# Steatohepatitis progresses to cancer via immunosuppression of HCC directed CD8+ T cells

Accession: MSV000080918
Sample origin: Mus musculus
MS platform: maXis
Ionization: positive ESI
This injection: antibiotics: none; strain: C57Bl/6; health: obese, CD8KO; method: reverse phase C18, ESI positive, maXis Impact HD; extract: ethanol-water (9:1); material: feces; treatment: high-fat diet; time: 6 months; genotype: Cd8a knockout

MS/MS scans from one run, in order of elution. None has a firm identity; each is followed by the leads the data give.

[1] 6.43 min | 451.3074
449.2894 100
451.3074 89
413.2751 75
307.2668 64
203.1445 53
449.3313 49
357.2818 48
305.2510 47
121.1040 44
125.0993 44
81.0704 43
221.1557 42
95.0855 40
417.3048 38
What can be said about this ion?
Best ion formula, uncertain: C26H43O6+. Estimated probability 0.56.

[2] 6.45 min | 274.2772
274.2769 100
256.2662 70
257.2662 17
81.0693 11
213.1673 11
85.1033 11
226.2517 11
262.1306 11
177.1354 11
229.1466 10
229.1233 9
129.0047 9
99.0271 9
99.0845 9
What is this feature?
Best ion formula, uncertain: C16H36NO2+. This scan alone may not settle the call.

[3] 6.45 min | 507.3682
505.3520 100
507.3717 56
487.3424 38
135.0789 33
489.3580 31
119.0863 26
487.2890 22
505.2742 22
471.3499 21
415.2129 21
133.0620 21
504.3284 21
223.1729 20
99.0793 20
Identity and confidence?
Best ion formula, uncertain: C30H51O6+. This scan alone may not settle the call.

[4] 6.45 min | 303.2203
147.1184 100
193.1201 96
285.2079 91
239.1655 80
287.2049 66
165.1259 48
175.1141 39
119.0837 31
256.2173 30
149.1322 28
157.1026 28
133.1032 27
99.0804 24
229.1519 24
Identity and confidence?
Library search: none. Ranked ion formulas (unconfirmed): C17H27N4O+ (score 0.11, explains 59%).

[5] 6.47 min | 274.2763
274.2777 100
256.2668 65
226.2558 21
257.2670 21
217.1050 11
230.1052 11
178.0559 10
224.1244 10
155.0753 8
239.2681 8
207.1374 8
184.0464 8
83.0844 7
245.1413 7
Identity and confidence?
Main product ions: 256.2668 C16H34NO+, 226.2558 C15H32N+, 83.0844 C6H11+. Best ion formula, uncertain: C16H36NO2+.

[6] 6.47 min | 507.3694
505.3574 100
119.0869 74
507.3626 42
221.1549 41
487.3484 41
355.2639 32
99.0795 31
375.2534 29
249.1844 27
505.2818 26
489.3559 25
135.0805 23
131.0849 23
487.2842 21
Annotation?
Best ion formula, uncertain: C30H51O6+. Estimated probability 0.63.

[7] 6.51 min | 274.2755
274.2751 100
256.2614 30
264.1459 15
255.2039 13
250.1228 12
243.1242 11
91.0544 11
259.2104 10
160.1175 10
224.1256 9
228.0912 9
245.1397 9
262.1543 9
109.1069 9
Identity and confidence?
Best ion formula, uncertain: C16H36NO2+. This scan alone may not settle the call.

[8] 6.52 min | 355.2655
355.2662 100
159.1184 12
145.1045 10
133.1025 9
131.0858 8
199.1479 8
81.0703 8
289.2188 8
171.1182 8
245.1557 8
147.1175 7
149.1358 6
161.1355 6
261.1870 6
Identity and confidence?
Fragment formulas: 199.1479 C15H19+, 159.1184 C12H15+, 133.1025 C10H13+, 131.0858 C10H11+. Likely formula C24H38O4 ([M+H-2H2O]+, ion C24H35O2+). Estimated probability 0.85.
Possible structures for C24H38O4 [M+H-2H2O]+ (probability): 3a,7k-chenodeoxy-cholic-acid, CC(CCC(=O)O)C1CCC2C3C(=O)CC4CC(O)CCC4(C)C3CCC12C 0.10; 3beta,12alpha-Dihydroxychol-5-en-24-oic Acid, CC(CCC(=O)O)C1CCC2C3CC=C4CC(O)CCC4(C)C3CC(O)C12C 0.09; CC(CCC(=O)O)C1CCC2C3CC(=O)C4CC(O)CCC4(C)C3CCC12C 0.05; none of these 0.76

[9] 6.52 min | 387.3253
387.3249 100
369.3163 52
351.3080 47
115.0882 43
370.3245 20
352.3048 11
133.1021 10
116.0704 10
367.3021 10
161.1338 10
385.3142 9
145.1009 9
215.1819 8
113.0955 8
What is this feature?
Likely formula C21H42N2O4 ([M+H]+, ion C21H43N2O4+). This scan alone may not settle the call. Estimated probability 0.80.

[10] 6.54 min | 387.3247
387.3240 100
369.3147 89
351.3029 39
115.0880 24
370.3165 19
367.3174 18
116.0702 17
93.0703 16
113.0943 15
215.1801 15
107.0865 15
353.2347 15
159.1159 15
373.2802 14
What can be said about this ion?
Likely formula C21H42N2O4 ([M+H]+, ion C21H43N2O4+). This scan alone may not settle the call. Estimated probability 0.77.

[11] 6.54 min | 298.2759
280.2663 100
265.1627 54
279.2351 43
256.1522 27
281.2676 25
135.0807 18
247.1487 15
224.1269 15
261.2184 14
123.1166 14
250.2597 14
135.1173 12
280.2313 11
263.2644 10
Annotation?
Composition C18H36NO2+; not identified further. Much of the strong signal is not assigned to this ion.

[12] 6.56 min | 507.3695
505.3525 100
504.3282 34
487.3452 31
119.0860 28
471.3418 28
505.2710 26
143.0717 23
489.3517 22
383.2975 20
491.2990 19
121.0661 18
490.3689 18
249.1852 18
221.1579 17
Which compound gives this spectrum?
Best ion formula, uncertain: C30H51O6+.

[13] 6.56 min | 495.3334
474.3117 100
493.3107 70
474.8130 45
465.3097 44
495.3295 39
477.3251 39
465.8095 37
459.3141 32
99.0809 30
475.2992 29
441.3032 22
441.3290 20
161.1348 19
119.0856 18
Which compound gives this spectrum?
Best ion formula, uncertain: C28H47O7+. This scan alone may not settle the call. Much of the strong signal is not assigned to this ion.

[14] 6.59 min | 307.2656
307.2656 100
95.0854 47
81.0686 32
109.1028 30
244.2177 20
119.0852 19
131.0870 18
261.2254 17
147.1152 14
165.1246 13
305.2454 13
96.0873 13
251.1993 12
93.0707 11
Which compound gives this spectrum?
Peaks explained: 109.1028 C8H13+, 95.0854 C7H11+. Composition C20H35O2+; not identified further.

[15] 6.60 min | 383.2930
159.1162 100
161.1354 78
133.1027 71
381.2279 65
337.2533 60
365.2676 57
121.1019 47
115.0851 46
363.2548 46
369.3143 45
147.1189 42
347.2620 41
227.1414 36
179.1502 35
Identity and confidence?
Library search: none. No formula scored well. Neutral losses: C2H6O to 337.2533. Small ions: 133.1027 C10H13+, 121.1019 C9H13+.

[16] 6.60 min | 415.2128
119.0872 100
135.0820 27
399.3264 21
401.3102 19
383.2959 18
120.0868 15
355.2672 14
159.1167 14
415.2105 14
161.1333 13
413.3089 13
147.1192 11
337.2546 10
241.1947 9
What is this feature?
Best ion formula, uncertain: C24H31O6+. Estimated probability 0.84.

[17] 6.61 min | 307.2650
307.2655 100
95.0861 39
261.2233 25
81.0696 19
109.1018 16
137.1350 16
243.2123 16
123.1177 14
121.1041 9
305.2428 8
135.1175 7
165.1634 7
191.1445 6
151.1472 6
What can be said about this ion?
Fragment formulas: 261.2233 C18H29O+, 95.0861 C7H11+. Probably FA 18:3 ethyl ester, C20H34O2, as [M+H]+. Estimated probability 0.79.

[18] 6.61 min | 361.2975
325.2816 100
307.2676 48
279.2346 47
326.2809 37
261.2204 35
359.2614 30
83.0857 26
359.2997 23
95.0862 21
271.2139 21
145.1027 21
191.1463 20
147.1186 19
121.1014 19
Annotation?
Best ion formula, uncertain: C20H41O5+. This scan alone may not settle the call.

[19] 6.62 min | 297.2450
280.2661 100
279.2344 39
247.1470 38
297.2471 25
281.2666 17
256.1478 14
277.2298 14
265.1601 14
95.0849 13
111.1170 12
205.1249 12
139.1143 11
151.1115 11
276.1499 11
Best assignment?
Composition C18H33O3+; not identified further. This scan alone may not settle the call. Much of the strong signal is not assigned to this ion.

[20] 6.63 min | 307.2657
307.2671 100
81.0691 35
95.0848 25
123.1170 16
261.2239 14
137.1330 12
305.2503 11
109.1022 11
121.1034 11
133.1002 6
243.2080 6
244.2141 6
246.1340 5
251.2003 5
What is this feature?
Probably FA 18:3 ethyl ester, C20H34O2, as [M+H]+. Estimated probability 0.78.

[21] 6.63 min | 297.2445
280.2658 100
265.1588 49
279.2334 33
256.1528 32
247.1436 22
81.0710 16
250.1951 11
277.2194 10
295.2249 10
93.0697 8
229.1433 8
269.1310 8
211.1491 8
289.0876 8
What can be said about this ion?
Best ion formula, uncertain: C18H33O3+. Much of the strong signal is not assigned to this ion.

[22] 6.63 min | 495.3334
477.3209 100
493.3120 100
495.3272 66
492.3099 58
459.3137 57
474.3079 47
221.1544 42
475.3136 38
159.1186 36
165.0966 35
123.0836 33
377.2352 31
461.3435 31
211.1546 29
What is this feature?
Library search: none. No formula scored well. Neutral losses: H2O to 477.3209, H2S to 461.3435, 2 H2O to 459.3137. Small ions: 159.1186 C12H15+.

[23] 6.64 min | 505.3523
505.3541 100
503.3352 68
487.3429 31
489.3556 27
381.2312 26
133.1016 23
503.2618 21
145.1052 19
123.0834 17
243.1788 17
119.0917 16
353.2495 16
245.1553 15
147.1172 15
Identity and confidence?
Main product ions: 487.3429 C30H47O5+, 381.2312 C21H33O6+, 133.1016 C10H13+. Best ion formula, uncertain: C30H49O6+.

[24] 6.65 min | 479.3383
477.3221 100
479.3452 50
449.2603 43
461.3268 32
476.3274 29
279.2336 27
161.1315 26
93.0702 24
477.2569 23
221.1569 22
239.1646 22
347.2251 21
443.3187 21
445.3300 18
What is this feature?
Best ion formula, uncertain: C28H47O6+.

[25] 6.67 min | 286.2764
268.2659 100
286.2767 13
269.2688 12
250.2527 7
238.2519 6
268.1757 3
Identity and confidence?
Composition C17H36NO2+; not identified further. This scan alone may not settle the call. Estimated probability 0.90.

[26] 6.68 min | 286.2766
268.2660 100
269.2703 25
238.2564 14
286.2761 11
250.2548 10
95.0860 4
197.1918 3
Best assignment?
Fragments: 268.2660 C17H34NO+, 250.2548 C17H32N+, 238.2564 C16H32N+, 95.0860 C7H11+. [M+H]+ of C17H35NO2; a weak lead is 1-aminoheptadec-3-ene-1,2-diol, CCCCCCCCCCCCCC=CC(O)C(N)O or something close to it. Estimated probability 0.51.

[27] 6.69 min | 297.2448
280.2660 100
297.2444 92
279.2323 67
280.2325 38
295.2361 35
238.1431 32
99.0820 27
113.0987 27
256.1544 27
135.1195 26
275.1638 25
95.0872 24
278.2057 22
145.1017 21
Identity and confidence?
Best ion formula, uncertain: C18H33O3+. This scan alone may not settle the call. Much of the strong signal is not assigned to this ion.

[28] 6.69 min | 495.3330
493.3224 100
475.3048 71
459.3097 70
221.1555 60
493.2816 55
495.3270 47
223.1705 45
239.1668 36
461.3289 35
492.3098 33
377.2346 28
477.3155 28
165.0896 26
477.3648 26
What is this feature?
Peaks explained: 459.3097 C28H43O5+, 377.2346 C22H33O5+, 239.1668 C14H23O3+, 223.1705 C14H23O2+, 221.1555 C14H21O2+. Best ion formula, uncertain: C28H47O7+.

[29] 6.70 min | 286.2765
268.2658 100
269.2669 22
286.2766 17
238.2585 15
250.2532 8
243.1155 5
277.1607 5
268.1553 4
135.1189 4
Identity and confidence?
Likely formula C17H35NO2 ([M+H]+, ion C17H36NO2+). This scan alone may not settle the call. Estimated probability 0.73.
